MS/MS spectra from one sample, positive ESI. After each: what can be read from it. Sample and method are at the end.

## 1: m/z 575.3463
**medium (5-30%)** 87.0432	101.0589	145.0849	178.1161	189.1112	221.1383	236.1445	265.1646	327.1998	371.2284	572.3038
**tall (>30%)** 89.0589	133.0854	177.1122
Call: Small ions: 133.0854 C6H13O3+, 89.0589 C4H9O2+, 87.0432 C4H7O2+. No formula scored well. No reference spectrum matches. Elutes at 3.3 min.

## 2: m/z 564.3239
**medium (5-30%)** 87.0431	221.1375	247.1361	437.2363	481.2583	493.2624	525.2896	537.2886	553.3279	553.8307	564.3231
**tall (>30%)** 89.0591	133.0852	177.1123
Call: Small ions: 89.0591 C4H9O2+, 87.0431 C4H7O2+. No formula scored well. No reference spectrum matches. Elutes at 3.2 min.

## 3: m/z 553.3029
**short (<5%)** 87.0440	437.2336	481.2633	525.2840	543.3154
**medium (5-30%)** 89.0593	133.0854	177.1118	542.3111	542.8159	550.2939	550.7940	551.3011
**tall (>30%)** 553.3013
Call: Small ions: 133.0854 C6H13O3+, 89.0593 C4H9O2+, 87.0440 C4H7O2+. No formula scored well. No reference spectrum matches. Elutes at 3.2 min.

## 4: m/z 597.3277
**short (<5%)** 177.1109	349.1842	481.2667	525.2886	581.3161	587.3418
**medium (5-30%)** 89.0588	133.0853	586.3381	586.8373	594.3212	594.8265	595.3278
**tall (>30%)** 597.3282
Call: Small ions: 133.0853 C6H13O3+, 89.0588 C4H9O2+. No formula scored well. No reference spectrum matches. Elutes at 3.3 min.

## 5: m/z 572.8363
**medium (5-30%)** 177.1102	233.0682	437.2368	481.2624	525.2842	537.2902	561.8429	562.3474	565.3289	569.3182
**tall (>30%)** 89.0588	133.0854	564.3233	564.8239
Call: Small ions: 133.0854 C6H13O3+, 89.0588 C4H9O2+. No formula scored well. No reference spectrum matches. Elutes at 3.2 min.

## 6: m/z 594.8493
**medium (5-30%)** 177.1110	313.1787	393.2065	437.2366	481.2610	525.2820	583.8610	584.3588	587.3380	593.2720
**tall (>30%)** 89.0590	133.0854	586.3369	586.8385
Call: Small ions: 133.0854 C6H13O3+, 89.0590 C4H9O2+. No formula scored well. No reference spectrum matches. Elutes at 3.3 min.

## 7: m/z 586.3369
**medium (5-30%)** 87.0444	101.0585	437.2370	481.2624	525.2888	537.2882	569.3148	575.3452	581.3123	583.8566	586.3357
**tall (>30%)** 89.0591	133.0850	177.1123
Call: Small ions: 89.0591 C4H9O2+, 87.0444 C4H7O2+. No formula scored well. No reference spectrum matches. Elutes at 3.3 min.

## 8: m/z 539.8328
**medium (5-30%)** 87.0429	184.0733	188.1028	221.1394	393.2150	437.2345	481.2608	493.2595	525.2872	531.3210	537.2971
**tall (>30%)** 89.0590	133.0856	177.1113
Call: Small ions: 133.0856 C6H13O3+, 89.0590 C4H9O2+. No formula scored well. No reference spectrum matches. Elutes at 3.2 min.
